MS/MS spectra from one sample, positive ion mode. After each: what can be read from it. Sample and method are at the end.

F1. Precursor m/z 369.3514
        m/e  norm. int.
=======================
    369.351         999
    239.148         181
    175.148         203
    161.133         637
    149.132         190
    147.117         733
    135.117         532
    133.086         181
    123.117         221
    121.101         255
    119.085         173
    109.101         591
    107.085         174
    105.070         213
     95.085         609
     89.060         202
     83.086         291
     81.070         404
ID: Low-mass fragments fit 161.133 C12H17+, 149.132 C11H17+, 147.117 C11H15+, 135.117 C10H15+, 123.117 C9H15+, 121.101 C9H13+, 119.085 C9H11+, 109.101 C8H13+, 107.085 C8H11+, 105.070 C8H9+, 95.085 C7H11+, 89.060 C4H9O2+, 83.086 C6H11+, 81.070 C6H9+. Observed at 0.8 min.

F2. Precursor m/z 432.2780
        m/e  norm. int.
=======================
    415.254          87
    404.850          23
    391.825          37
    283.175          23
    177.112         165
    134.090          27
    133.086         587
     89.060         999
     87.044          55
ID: [M+NH4]+ of C18H38O10, probably Nonaethylene glycol, OCCOCCOCCOCCOCCOCCOCCOCCOCCO. Likely class: Organooxygen compounds. Observed at 0.8 min.
Structure candidates for C18H38O10 [M+NH4]+, most likely first: 87% Nonaethylene glycol, OCCOCCOCCOCCOCCOCCOCCOCCOCCO; 13% something else
Peak formulas, by exact mass: m/z 87.044 C4H7O2+; m/z 89.060 C4H9O2+; m/z 177.112 C8H17O4+; m/z 415.254 C18H39O10+ (NH3 lost)

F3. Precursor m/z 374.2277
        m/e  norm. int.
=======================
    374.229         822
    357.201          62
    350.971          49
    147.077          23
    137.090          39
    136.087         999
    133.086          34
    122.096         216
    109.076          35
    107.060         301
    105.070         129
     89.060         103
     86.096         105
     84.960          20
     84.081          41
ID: Tentative composition C17H32N3O6+. A better scan would help confirm this. Observed at 0.8 min.
Peak formulas, by exact mass: m/z 84.081 C5H10N+; m/z 86.096 C5H12N+; m/z 89.060 C4H9O2+; m/z 105.070 C8H9+; m/z 107.060 C6H7N2+; m/z 122.096 C8H12N+; m/z 136.087 C7H10N3+; m/z 357.201 C17H29N2O6+ (NH3 lost); m/z 374.229 precursor

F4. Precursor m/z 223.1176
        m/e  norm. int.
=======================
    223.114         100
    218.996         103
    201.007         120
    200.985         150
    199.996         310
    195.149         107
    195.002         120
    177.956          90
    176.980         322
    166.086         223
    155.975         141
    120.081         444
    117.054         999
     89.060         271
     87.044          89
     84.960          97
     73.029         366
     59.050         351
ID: Low-mass fragments fit 120.081 C8H10N+, 117.054 C5H9O3+, 89.060 C4H9O2+, 87.044 C4H7O2+, 73.029 C3H5O2+, 59.050 C3H7O+. Observed at 0.9 min.

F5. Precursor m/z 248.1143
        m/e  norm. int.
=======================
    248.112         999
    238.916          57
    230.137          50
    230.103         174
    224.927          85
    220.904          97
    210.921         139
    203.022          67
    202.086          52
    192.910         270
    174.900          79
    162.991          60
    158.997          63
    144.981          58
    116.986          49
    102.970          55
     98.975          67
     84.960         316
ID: Neutral losses: H2O to 230.103. Observed at 0.9 min.

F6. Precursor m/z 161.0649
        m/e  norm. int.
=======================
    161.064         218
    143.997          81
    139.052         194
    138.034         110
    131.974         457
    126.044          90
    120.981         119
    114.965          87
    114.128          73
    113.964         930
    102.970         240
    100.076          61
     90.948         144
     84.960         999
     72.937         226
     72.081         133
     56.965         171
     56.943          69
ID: Unknown. Observed at 0.9 min.

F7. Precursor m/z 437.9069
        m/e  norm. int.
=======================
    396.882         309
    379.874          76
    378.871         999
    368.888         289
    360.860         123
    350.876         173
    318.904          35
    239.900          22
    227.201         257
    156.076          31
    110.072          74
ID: Reads as inorganic or metal-containing ion. Observed at 0.8 min.

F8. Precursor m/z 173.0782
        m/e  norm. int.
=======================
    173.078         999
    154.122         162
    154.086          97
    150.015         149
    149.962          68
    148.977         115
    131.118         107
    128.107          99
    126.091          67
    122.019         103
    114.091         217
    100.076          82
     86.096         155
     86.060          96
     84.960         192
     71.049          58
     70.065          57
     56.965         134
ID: Low-mass fragments fit 70.065 C4H8N+. Observed at 0.9 min.

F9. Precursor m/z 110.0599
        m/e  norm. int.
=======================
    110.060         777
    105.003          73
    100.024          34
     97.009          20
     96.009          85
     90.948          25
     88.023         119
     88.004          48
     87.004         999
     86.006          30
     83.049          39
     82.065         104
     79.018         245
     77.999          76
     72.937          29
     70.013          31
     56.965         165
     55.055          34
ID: Tentative composition C6H8NO+. A better scan would help confirm this. Some main peaks are unassigned, so the spectrum may be mixed. Observed at 0.8 min.

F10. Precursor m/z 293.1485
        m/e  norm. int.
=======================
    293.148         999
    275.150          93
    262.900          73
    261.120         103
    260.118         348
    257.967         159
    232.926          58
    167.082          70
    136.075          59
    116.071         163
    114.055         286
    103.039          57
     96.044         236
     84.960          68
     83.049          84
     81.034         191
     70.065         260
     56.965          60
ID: Low-mass fragments fit 116.071 C5H10NO2+, 114.055 C5H8NO2+, 103.039 C4H7O3+, 81.034 C5H5O+, 70.065 C4H8N+. Observed at 0.8 min.

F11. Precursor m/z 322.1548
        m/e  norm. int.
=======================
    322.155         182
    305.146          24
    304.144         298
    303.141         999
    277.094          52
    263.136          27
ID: Tentative composition C12H26NaO8+. What was isolated is the M+1 isotope of that ion. Observed at 0.9 min.

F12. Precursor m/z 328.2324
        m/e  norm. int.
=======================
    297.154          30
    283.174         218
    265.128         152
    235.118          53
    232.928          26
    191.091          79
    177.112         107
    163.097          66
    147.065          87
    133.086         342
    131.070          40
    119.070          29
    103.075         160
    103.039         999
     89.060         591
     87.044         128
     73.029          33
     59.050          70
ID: Likely formula C14H30O7 ([M+NH4]+, ion C14H34NO7+). Likely class: Organooxygen compounds. Observed at 0.9 min.
Peak formulas, by exact mass: m/z 59.050 C3H7O+; m/z 87.044 C4H7O2+; m/z 89.060 C4H9O2+; m/z 103.039 C4H7O3+; m/z 103.075 C5H11O2+; m/z 131.070 C6H11O3+; m/z 147.065 C6H11O4+; m/z 163.097 C7H15O4+; m/z 177.112 C8H17O4+; m/z 283.174 C12H27O7+ (C2H7N lost)

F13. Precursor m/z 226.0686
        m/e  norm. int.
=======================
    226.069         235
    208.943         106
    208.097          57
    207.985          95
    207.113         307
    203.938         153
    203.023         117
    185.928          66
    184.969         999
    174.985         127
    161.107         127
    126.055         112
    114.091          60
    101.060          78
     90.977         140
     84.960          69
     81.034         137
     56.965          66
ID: The ion is C8H13NNaO5+. Another ion of the same compound would help confirm this. Some main peaks are unassigned, so the spectrum may be mixed. Observed at 0.9 min.

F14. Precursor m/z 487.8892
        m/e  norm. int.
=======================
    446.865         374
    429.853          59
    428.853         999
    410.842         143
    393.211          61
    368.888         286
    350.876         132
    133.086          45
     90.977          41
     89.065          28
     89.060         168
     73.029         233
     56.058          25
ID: Reads as inorganic or metal-containing ion. Observed at 0.9 min.

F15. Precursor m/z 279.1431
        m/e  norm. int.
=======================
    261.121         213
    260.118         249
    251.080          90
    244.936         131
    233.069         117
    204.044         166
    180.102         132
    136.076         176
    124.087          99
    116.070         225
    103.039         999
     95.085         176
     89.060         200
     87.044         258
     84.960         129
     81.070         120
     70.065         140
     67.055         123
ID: Low-mass fragments fit 124.087 C6H10N3+, 116.070 C5H10NO2+, 103.039 C4H7O3+, 95.085 C7H11+, 89.060 C4H9O2+, 87.044 C4H7O2+, 81.070 C6H9+, 70.065 C4H8N+, 67.055 C5H7+. Observed at 0.8 min.

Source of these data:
Sample origin: Homo sapiens
Acquired on: Q Exactive
Study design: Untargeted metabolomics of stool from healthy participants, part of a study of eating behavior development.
Clinical group: healthy
Method: C18 RP-UHPLC, Q Exactive, positive mode
Material: stool
Extract: ethanol-water (9:1)
Study: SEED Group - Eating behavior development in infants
